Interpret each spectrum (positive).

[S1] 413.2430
121.0619 105
122.0670 100
150.0915 75 C9H12NO+
164.0750 103
164.1072 151 C10H14NO+
178.1028 79
248.1072 74
261.1498 114
381.2161 450 C23H29N2O3+ (CH4O lost)
413.2429 999
Annotation?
Tentative composition C24H33N2O4+. Confidence 0.54. Observed at 196 s.

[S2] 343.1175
173.1461 64
188.0673 65
221.1399 56
226.0604 53
251.0420 60
259.0570 192
282.9738 66
283.0588 999 C16H11O5+ (C3H8O lost)
284.0456 131
327.0779 235
What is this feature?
Tentative composition C19H19O6+. Confidence 0.54. Observed at 291 s.

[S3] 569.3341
135.1157 208 C10H15+
141.0189 188 C6H5O4+
161.1331 125 C12H17+
175.1480 154 C13H19+
201.1643 162 C15H21+
215.1807 185
221.1438 107
243.2101 107 C18H27+
357.2778 999 C24H37O2+
358.2806 201
Which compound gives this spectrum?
[M+H]+ of C30H48O10; a weak lead is CC(CCC(=O)O)C1CCC2C3C(O)CC4CC(OC5OC(C(=O)O)C(O)C(O)C5O)CCC4(C)C3CCC12C or something close to it. Confidence 0.59. Observed at 297 s.

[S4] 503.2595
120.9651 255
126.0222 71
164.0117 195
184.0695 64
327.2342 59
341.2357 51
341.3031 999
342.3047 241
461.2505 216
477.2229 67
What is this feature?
Composition C26H40NaO8+; not identified further. A better scan would help confirm this. Some main peaks are unassigned, so the spectrum may be mixed. Observed at 374 s.

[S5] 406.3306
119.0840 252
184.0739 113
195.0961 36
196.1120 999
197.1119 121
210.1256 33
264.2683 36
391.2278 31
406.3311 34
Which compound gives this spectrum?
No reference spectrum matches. Candidate ion formulas, none certain: C25H44NO3+ 0.54. The first would be C25H43NO3 as [M+H]+. Observed at 462 s.

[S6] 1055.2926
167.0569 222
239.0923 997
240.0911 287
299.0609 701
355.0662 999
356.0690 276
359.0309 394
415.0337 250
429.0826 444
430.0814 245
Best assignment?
Reads as siloxane background ion. Confidence 0.95. Observed at 536 s.

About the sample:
Source given for the study: animalia
MS platform: maXis
Preparation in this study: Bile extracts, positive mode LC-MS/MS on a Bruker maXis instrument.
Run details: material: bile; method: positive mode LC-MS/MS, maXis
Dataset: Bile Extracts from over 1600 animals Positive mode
